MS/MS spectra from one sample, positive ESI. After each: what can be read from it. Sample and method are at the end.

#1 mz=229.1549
[86.0965[55] C5H12N+ | 116.0706[100] C5H10NO2+ | 183.1129[5] C9H15N2O2+ (C2H6O lost) | 229.1544[21] C11H21N2O3+ precursor]
Tentatively H-Ile-Pro-OH, CCC(C)C(N)C(=O)N1CCCC1C(=O)O or a related isomer (C11H20N2O3, [M+H]+). Likely class: Carboxylic acids and derivatives. Estimated probability 0.51. RT 2.6 min.
Chance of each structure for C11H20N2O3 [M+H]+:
  H-Ile-Pro-OH, CCC(C)C(N)C(=O)N1CCCC1C(=O)O 0.18
  Leucylproline, CC(C)CC(N)C(=O)N1CCCC1C(=O)O 0.14
  not listed 0.68

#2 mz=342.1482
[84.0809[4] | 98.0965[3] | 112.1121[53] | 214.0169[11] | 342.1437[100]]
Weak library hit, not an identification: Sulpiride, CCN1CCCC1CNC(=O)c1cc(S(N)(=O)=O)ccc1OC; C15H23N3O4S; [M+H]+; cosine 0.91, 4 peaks. Ranked ion formulas (unconfirmed): C15H24N3O4S+ (62% of fragment height); C23H20NO2+ (48% of fragment height). Top candidate: [M+H]+ of C15H23N3O4S. If C15H24N3O4S+: peaks explained: 214.0169 C8H8NO4S+, 112.1121 C7H14N+, 98.0965 C6H12N+, 84.0809 C5H10N+. RT 2.6 min.

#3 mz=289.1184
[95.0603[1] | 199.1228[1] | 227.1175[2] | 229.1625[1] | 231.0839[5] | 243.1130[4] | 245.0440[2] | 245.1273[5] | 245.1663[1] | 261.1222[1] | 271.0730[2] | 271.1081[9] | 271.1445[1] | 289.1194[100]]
Likely formula C15H16N2O4 ([M+H]+, ion C15H17N2O4+). RT 2.6 min.

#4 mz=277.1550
[80.0496[8] C5H6N+ | 83.0493[2] C5H7O+ | 114.0550[11] C5H8NO2+ | 116.0706[6] C5H10NO2+ | 202.0499[3] | 215.1177[2] C13H15N2O+ (C2H6O2 lost) | 217.0970[2] C12H13N2O2+ (C3H8O lost) | 231.1135[6] C13H15N2O2+ (C2H6O lost) | 233.1270[3] | 259.0719[4] | 259.1091[11] | 259.1451[3] | 260.1283[2] C15H18NO3+ (NH3 lost) | 277.1558[100] C15H21N2O3+ precursor]
Best ion formula, uncertain: C15H21N2O3+. This spectrum alone may not be enough to confirm it. Estimated probability 0.59. RT 2.6 min.

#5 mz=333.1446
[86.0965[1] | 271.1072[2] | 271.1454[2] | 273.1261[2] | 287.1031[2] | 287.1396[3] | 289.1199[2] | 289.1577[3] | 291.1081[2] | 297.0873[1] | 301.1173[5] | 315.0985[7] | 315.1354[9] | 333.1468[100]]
Losses from the precursor: CH4O to 301.1173, CH2O2 to 287.1396, C2H6O to 287.1031. By mass alone: 86.0965 C5H12N+. RT 2.7 min.

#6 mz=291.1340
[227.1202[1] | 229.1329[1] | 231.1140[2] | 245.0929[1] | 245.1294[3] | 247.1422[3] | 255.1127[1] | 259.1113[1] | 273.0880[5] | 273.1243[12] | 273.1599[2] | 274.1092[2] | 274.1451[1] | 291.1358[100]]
Losses from the precursor: H2O to 273.1243, CH2O2 to 245.1294, C2H6O to 245.0929. RT 2.8 min.

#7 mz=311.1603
[84.0810[4] C5H10N+ | 86.0965[6] C5H12N+ | 116.0704[3] C5H10NO2+ | 121.0396[8] C6H5N2O+ | 129.1021[2] C6H13N2O+ | 137.0595[2] C8H9O2+ | 164.0934[2] C9H12N2O+• | 247.1445[4] C14H19N2O2+ (CH2O2 + H2O lost) | 249.1595[3] C14H21N2O2+ (CH2O3 lost) | 265.1552[4] C14H21N2O3+ (CH2O2 lost) | 275.1384[2] C15H19N2O3+ (2 H2O lost) | 293.1129[15] | 293.1501[11] C15H21N2O4+ (H2O lost) | 311.1608[100] C15H23N2O5+ precursor]
Best ion formula, uncertain: C15H23N2O5+. Estimated probability 0.76. RT 2.8 min.

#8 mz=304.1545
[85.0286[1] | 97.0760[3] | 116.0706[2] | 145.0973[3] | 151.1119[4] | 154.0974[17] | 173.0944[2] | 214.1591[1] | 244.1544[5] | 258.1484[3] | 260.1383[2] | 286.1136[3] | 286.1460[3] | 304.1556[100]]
Losses from the precursor: CH2O2 to 258.1484. By mass alone: 154.0974 C7H12N3O+, 151.1119 C10H15O+, 145.0973 C6H13N2O2+, 116.0706 C5H10NO2+, 97.0760 C5H9N2+, 85.0286 C4H5O2+. RT 2.8 min.

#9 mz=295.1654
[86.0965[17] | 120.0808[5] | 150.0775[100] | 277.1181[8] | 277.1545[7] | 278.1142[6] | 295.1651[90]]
Ion formula C15H23N2O4+; adduct and structure open. This scan alone may not settle the call. RT 3.0 min.

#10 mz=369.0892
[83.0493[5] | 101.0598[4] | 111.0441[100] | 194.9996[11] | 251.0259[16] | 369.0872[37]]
Ranked ion formulas (unconfirmed): C20H18O5P+ (86% of fragment height); C21H18ClO4+ (86% of fragment height). Top candidate: [M+H]+ of C20H17O5P. If C20H18O5P+: main product ions: 111.0441 C6H7O2+, 101.0598 C5H9O2+, 83.0493 C5H7O+. RT 3.1 min.

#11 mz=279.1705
[86.0965[5] C5H12N+ | 103.1229[5] C5H15N2+ | 111.0440[20] C6H7O2+ | 145.0283[18] C9H5O2+ | 163.0753[4] C10H11O2+ | 177.0546[100] C10H9O3+ | 191.0696[9] C11H11O3+ (C4H12N2 lost) | 219.0650[27] | 221.0444[12] | 233.1292[5] C13H17N2O2+ (C2H6O lost) | 261.0770[10] | 261.1237[13] | 261.1601[4] C15H21N2O2+ (H2O lost) | 279.1707[90] C15H23N2O3+ precursor]
Tentatively Feruloylcadaverine, COc1cc(C=CC(=O)NCCCCCN)ccc1O or a related isomer (C15H22N2O3, [M+H]+). Likely class: Cinnamic acids and derivatives. Estimated probability 0.52. RT 3.2 min.
Chance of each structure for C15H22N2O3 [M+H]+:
  Feruloylcadaverine, COc1cc(C=CC(=O)NCCCCCN)ccc1O 0.36
  not listed 0.64

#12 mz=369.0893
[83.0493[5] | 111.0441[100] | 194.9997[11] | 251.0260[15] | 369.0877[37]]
Ranked ion formulas (unconfirmed): C20H18O5P+ (76% of fragment height). Top candidate: [M+H]+ of C20H17O5P. If C20H18O5P+: fragment formulas: 111.0441 C6H7O2+, 83.0493 C5H7O+. RT 3.2 min.

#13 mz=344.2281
[89.0597[100] C4H9O2+ (piece *CCOCCO) | 133.0858[75] C6H13O3+ (piece *CCOCCOCCO) | 177.1120[19] C8H17O4+ (piece *CCOCCOCCOCCO) | 327.2013[40] C14H31O8+ (NH3 lost)]
[M+NH4]+ of C14H30O8, probably heptaethylene glycol, OCCOCCOCCOCCOCCOCCOCCO. Likely class: Organooxygen compounds. Estimated probability 0.80. RT 3.3 min.
Chance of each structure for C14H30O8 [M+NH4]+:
  heptaethylene glycol, OCCOCCOCCOCCOCCOCCOCCO 0.80
  not listed 0.20

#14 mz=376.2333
[136.0756[6] C8H10NO+ | 144.1020[8] C7H14NO2+ | 236.1493[100] C10H22NO5+ | 312.1255[6] | 314.1792[5] | 330.1368[11] | 331.1278[6] | 340.1264[6] | 340.1564[8] | 340.2114[8] C18H30NO5+ (2 H2O lost) | 341.1237[7] | 358.1316[32] | 358.1689[19] | 358.2222[31] C18H32NO6+ (H2O lost)]
Tentatively the lipid LDGTS 8:1;O (C18H33NO7, [M+H]+). This scan alone may not settle the call. Estimated probability 0.62. RT 3.4 min.

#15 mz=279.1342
[147.0916[100] C9H11N2+ (piece *n1cnc2cc(C)c(C)cc21) | 261.1241[4] C14H17N2O3+ (H2O lost) | 279.1354[24] C14H19N2O4+ precursor]
[M+H]+ of C14H18N2O4, probably alpha-ribazole, Cc1cc2ncn(C3OC(CO)C(O)C3O)c2cc1C. Likely class: Nucleoside and nucleotide analogues. Estimated probability 0.81. RT 3.4 min.
Chance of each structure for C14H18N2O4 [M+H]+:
  alpha-ribazole, Cc1cc2ncn(C3OC(CO)C(O)C3O)c2cc1C 0.81
  not listed 0.19

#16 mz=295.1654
[86.0965[3] C5H12N+ | 91.0542[4] C7H7+ | 119.0492[4] C8H7O+ | 136.0757[72] C8H10NO+ | 167.1263[3] | 245.1284[6] C14H17N2O2+ (CH6O2 lost) | 249.1599[3] C14H21N2O2+ (CH2O2 lost) | 263.1391[5] C14H19N2O3+ (CH4O lost) | 277.1181[6] | 277.1545[9] C15H21N2O3+ (H2O lost) | 295.1658[100] C15H23N2O4+ precursor]
Tentatively H-Tyr-Leu-OH, CC(C)CC(NC(=O)C(N)Cc1ccc(O)cc1)C(=O)O or a related isomer (C15H22N2O4, [M+H]+). Likely class: Carboxylic acids and derivatives. Estimated probability 0.50. RT 3.5 min.

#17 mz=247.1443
[85.0285[82] C4H5O2+ | 86.0318[39] | 187.0971[6] | 188.0998[19] | 219.1492[8] C13H19N2O+ (CO lost) | 229.0167[15] | 229.0975[5] | 229.1335[5] C14H17N2O+ (H2O lost) | 247.1445[100] C14H19N2O2+ precursor]
Ion formula C14H19N2O2+; adduct and structure open. This scan alone may not settle the call. Estimated probability 0.96. RT 3.5 min.

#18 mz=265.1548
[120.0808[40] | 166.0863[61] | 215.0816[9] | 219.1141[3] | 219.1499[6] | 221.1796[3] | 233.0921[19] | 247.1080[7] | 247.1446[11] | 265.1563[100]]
Losses from the precursor: H2O to 247.1446. By mass alone: 166.0863 C9H12NO2+, 120.0808 C8H10N+. Commonly read as 120.0808 (phenylalanine immonium), though other structures fit. RT 3.6 min.

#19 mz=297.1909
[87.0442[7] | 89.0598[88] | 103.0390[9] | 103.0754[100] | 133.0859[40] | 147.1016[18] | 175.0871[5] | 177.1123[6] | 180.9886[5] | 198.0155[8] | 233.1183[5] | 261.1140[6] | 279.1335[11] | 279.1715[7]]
Ranked ion formulas (unconfirmed): C13H29O7+ (55% of fragment height). Top candidate: [M+H]+ of C13H28O7. If C13H29O7+: assigned ions: 177.1123 C8H17O4+, 147.1016 C7H15O3+, 133.0859 C6H13O3+, 103.0754 C5H11O2+, 103.0390 C4H7O3+, 89.0598 C4H9O2+, 87.0442 C4H7O2+. RT 3.7 min.

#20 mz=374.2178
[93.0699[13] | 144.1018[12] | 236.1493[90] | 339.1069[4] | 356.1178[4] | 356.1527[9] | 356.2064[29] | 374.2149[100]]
Ranked ion formulas (unconfirmed): C18H32NO7+ (54% of fragment height). Top candidate: [M+H]+ of C18H31NO7. If C18H32NO7+: assigned ions: 356.2064 C18H30NO6+, 236.1493 C10H22NO5+, 144.1018 C7H14NO2+, 93.0699 C7H9+. Losses from the precursor: H2O to 356.2064. RT 3.7 min.

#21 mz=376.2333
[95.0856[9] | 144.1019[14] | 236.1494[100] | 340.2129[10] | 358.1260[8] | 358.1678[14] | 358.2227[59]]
Ranked ion formulas (unconfirmed): C18H34NO7+ (59% of fragment height). Top candidate: [M+H]+ of C18H33NO7. If C18H34NO7+: main product ions: 358.2227 C18H32NO6+, 236.1494 C10H22NO5+, 144.1019 C7H14NO2+, 95.0856 C7H11+. Losses from the precursor: H2O to 358.2227. RT 3.7 min.

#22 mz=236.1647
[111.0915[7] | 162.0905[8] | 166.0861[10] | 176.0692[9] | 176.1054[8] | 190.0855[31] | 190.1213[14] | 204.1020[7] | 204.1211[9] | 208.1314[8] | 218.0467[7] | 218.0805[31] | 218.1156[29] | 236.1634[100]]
Best ion formula, uncertain: C14H22NO2+. RT 3.7 min.

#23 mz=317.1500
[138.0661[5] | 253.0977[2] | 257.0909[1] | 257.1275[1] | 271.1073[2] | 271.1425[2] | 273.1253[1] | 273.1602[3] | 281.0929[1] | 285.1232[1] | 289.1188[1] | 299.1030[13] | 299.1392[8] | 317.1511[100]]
Ion formula C17H21N2O4+; adduct and structure open. This scan alone may not settle the call. RT 4.0 min.

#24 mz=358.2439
[89.0598[72] C4H9O2+ | 103.0754[100] C5H11O2+ (piece *CCOCCOC) | 133.0859[54] C6H13O3+ | 147.1015[42] C7H15O3+ (piece *CCOCCOCCOC) | 177.1121[16] C8H17O4+ | 323.1119[5] | 340.1217[4] | 341.2171[39] C15H33O8+ (NH3 lost)]
[M+NH4]+ of C15H32O8, probably COCCOCCOCCOCCOCCOCCOCCO. Likely class: Organooxygen compounds. Estimated probability 0.76. RT 4.0 min.
Chance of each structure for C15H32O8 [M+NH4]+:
  COCCOCCOCCOCCOCCOCCOCCO 0.76
  not listed 0.24

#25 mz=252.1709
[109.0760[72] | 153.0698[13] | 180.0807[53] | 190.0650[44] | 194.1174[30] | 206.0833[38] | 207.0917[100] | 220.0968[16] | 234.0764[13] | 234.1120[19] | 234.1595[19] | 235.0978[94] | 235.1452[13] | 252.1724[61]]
Losses from the precursor: NH3 to 235.1452, H2O to 234.1595. By mass alone: 109.0760 C6H9N2+. RT 4.0 min.

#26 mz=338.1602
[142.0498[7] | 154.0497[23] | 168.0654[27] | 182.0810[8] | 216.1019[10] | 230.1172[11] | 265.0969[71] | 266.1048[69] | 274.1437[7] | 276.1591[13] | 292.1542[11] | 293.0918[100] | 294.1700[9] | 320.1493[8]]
Losses from the precursor: CH2O2 to 292.1542. By mass alone: 168.0654 C8H10NO3+, 154.0497 C7H8NO3+, 142.0498 C6H8NO3+. RT 4.1 min.

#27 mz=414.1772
[75.0443[29] C3H7O2+ | 97.0648[23] C6H9O+ | 99.0440[95] C5H7O2+ | 101.0597[22] C5H9O2+ | 125.0597[100] C7H9O2+ | 129.0910[9] C7H13O2+ | 145.0859[18] C7H13O3+ | 157.0861[19] C8H13O3+ | 189.1101[13] | 333.1255[9] | 351.1349[9] | 361.1189[11] | 379.1289[17] | 397.1383[8]]
Likely formula C19H24O9 ([M+NH4]+, ion C19H28NO9+). This scan alone may not settle the call. Estimated probability 0.74. RT 4.2 min.

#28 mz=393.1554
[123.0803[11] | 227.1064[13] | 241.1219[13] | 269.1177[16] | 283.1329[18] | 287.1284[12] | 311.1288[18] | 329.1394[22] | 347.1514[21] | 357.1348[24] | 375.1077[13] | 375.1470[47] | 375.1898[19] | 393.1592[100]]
Losses from the precursor: 2 H2O to 357.1348, CH2O2 + H2O to 329.1394. By mass alone: 123.0803 C8H11O+. RT 4.2 min.

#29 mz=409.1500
[95.0159[100] | 147.0472[73] | 257.1172[34] C16H17O3+ | 285.1127[38] C17H17O4+ | 299.1281[42] C18H19O4+ | 302.0213[60] | 303.1232[33] C17H19O5+ | 317.1388[43] C18H21O5+ (C2H4O4 lost) | 327.1229[48] C19H19O5+ (CH6O4 lost) | 345.1338[68] C19H21O6+ (CH2O2 + H2O lost) | 363.1450[58] | 373.1285[66] C20H21O7+ (2 H2O lost) | 391.1350[99] | 391.1801[45]]
Likely formula C20H24O9 ([M+H]+, ion C20H25O9+). Estimated probability 0.84. RT 4.4 min.
Chance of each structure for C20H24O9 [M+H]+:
  Eurycomanone, C=C1C(O)C2(O)OCC34C(CC5C(C)=CC(=O)C(O)C5(C)C23)OC(=O)C(O)C14O 0.09
  CC1C(=O)OC2C(O)C34C5CC(C(C)(C)C)C36CC(=O)OC6OC4(C(=O)O5)C12O 0.04
  CC1=CC(=O)C(O)C2(C)C1CC1OC(=O)C(O)C3(O)C(C)C4(O)C(=O)OCC13C42 0.04
  not listed 0.83

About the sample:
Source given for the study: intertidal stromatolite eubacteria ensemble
Acquired on: Q Exactive
Study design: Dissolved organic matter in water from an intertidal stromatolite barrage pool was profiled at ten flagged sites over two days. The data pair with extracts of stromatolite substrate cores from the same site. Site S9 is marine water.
Run details: material: pool water (dissolved organic matter); setting: stromatolite barrage pool; site: S2; method: C18 reverse phase, positive ESI, Q Exactive
Title: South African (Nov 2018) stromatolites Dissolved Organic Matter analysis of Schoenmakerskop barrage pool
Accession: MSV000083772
